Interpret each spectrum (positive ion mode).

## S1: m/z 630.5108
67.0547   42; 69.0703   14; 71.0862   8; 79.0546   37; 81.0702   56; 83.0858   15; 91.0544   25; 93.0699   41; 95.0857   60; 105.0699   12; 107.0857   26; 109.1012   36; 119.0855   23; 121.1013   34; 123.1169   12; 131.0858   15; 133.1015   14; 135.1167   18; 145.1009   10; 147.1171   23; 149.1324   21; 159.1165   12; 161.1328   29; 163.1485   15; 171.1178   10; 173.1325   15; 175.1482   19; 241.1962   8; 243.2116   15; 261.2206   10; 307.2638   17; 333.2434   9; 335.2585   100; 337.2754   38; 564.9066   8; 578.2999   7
Tentative composition C39H68NO5+. Retention time: 7.8 min.
Peaks: 67.0547 = C5H7+; 69.0703 = C5H9+; 71.0862 = C5H11+; 79.0546 = C6H7+; 81.0702 = C6H9+; 83.0858 = C6H11+; 91.0544 = C7H7+; 93.0699 = C7H9+; 95.0857 = C7H11+; 105.0699 = C8H9+; 107.0857 = C8H11+; 109.1012 = C8H13+; 119.0855 = C9H11+; 121.1013 = C9H13+; 123.1169 = C9H15+; 131.0858 = C10H11+; 133.1015 = C10H13+; 135.1167 = C10H15+; 145.1009 = C11H13+; 147.1171 = C11H15+; 149.1324 = C11H17+; 159.1165 = C12H15+; 161.1328 = C12H17+; 163.1485 = C12H19+; 171.1178 = C13H15+; 173.1325 = C13H17+; 175.1482 = C13H19+; 241.1962 = C18H25+; 243.2116 = C18H27+; 261.2206 = C18H29O+; 307.2638 = C20H35O2+; 333.2434 = C21H33O3+; 335.2585 = C21H35O3+

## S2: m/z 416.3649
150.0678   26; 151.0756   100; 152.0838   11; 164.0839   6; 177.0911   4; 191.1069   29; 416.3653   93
Low-mass fragments fit 151.0756 C9H11O2+. Candidate ion formulas, none certain: C24H51NO2P+ (86% of fragment height). Retention time: 7.9 min.

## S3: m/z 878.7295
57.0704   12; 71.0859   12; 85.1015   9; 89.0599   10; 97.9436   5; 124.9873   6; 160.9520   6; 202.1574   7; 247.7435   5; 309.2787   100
Low-mass fragments fit 89.0599 C4H9O2+, 85.1015 C6H13+, 71.0859 C5H11+, 57.0704 C4H9+. Retention time: 8.4 min.

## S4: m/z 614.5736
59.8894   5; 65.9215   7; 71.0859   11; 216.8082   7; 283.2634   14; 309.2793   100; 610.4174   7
Low-mass fragments fit 71.0859 C5H11+. Candidate ion formulas, none certain: C37H76NO5+ (63% of fragment height). Retention time: 8.8 min.

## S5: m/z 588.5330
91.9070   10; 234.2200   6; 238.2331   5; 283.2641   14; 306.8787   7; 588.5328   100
Tentative composition C36H71NNaO3+. Retention time: 9.1 min.

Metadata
Species: Homo sapiens
MS platform: Q Exactive
Run details: method: C18 reverse phase, positive ESI, Q Exactive; clinical group: Staphylococcus aureus device infection; time: day 22; extract: ethanol-water (9:1); material: feces swab; treatment: bacteriophage therapy with antibiotics
Title: Bacteriophage
